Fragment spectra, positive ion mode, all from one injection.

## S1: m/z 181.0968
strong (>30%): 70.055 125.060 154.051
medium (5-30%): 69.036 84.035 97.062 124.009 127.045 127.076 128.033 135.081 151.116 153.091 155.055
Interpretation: Ion formula C9H13N2O2+; adduct and structure open. A better scan would help confirm this. Some main peaks are unassigned, so the spectrum may be mixed. Retention time: 1.1 min.

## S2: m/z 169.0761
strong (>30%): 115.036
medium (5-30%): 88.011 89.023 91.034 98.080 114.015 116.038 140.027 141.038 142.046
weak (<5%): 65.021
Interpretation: Ion formula C11H9N2+; adduct and structure open. A better scan would help confirm this. Some main peaks are unassigned, so the spectrum may be mixed. Retention time: 1.1 min.

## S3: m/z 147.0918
strong (>30%): 77.037 [C6H5+ (loss of C3H6N2)] 131.059 [C8H7N2+ (loss of CH4)]
medium (5-30%): 51.023 [C4H3+ (loss of C5H8N2)] 55.028 [C2H3N2+ (loss of C7H8)] 67.027 [C3H3N2+ (loss of C6H8)] 69.043 [C3H5N2+ (loss of C6H6)] 78.040 81.031 91.054 [C7H7+ (loss of C2H4N2)] 92.022 93.030 104.047 108.043 132.067
Interpretation: [M+H]+ of C9H10N2; best candidate, uncertain: Dimethylbenzimidazole, Cc1cc2nc[nH]c2cc1C. Likely class: Benzimidazoles. Confidence 0.67. Retention time: 1.1 min.
Candidates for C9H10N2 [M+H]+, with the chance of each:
Dimethylbenzimidazole, Cc1cc2nc[nH]c2cc1C, p=0.67
4,7-dimethyl-3H-cyclopenta[d]pyrimidine, Cc1ccc2c(C)[nH]cnc1-2, p=0.14
4,5-dimethyl-1H-benzimidazole, Cc1ccc2[nH]cnc2c1C, p=0.04
other, p=0.15

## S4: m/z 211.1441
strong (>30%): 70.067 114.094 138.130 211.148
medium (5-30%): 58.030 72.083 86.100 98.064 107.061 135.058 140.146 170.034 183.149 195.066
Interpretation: Ion formula C11H19N2O2+; adduct and structure open. Some main peaks are unassigned, so the spectrum may be mixed. Retention time: 1.2 min.

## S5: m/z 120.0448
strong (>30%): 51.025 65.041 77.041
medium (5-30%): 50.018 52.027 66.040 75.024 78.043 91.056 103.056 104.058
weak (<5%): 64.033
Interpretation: Ion formula C7H6NO+; adduct and structure open. A better scan would help confirm this. Some main peaks are unassigned, so the spectrum may be mixed. Retention time: 1.3 min.

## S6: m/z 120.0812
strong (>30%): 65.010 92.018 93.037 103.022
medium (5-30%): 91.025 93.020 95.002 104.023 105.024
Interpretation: Best ion formula, uncertain: C8H10N+. A better scan would help confirm this. Retention time: 1.3 min.

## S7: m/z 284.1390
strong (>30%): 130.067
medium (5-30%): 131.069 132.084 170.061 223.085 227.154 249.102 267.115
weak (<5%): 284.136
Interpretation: Ion formula C16H18N3O2+; adduct and structure open. A better scan would help confirm this. Some main peaks are unassigned, so the spectrum may be mixed. Retention time: 1.3 min.

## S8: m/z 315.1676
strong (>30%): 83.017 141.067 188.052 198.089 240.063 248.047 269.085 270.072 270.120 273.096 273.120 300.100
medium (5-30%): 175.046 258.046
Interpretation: Losses from the precursor: C3H6 to 273.120. No confident formula. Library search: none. Retention time: 1.3 min.

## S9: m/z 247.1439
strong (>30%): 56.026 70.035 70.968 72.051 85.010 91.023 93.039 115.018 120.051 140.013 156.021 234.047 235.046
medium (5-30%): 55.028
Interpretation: Best ion formula, uncertain: C14H19N2O2+. A better scan would help confirm this. Some main peaks are unassigned, so the spectrum may be mixed. Retention time: 1.4 min.

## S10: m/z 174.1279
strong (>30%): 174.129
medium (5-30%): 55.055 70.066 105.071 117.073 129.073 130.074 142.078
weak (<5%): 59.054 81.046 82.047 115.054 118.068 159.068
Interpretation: Likely formula C12H15N ([M+H]+, ion C12H16N+). Retention time: 1.4 min.

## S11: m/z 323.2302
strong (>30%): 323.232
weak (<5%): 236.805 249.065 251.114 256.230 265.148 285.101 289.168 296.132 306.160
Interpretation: Best ion formula, uncertain: C16H32N2NaO3+. Another ion of the same compound would help confirm this. Retention time: 1.4 min.

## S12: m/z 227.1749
strong (>30%): 70.065 [C4H8N+] 72.045 [C3H6NO+] 106.064 [C7H8N+] 138.113 167.072
medium (5-30%): 69.070 [C5H9+] 86.097 [C5H12N+] 91.058 92.046 107.048 [C7H7O+] 129.054 157.078 165.052 172.063
Interpretation: Best ion formula, uncertain: C12H23N2O2+. Confidence 0.53. Retention time: 1.5 min.

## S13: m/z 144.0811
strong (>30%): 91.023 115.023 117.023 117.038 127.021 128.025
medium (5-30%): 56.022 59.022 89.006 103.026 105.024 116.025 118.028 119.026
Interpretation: Best ion formula, uncertain: C10H10N+. A better scan would help confirm this. Some main peaks are unassigned, so the spectrum may be mixed. Retention time: 1.5 min.

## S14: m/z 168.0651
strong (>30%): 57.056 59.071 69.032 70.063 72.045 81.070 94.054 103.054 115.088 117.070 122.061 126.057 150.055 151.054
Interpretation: Losses from the precursor: H2O to 150.055, CH2O2 to 122.061. Tentative formulas, best first: C8H10NO3+ (52% of fragment height). The first would be C8H9NO3 as [M+H]+. If C8H10NO3+: assigned ions: 150.055 C8H8NO2+, 122.061 C7H8NO+, 81.070 C6H9+, 72.045 C3H6NO+, 69.032 C4H5O+. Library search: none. Retention time: 1.6 min.

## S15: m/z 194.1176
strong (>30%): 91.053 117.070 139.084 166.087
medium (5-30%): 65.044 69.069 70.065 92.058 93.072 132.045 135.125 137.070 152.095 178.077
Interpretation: Likely formula C11H15NO2 ([M+H]+, ion C11H16NO2+). Retention time: 1.6 min.

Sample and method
Source: Antarctic bacteria
Acquired on: Agilent QTOF
Study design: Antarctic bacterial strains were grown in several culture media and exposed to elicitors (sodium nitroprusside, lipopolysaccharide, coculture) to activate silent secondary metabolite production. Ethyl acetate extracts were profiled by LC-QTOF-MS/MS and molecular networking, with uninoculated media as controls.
Treatment: untreated control
Medium: YES
Project: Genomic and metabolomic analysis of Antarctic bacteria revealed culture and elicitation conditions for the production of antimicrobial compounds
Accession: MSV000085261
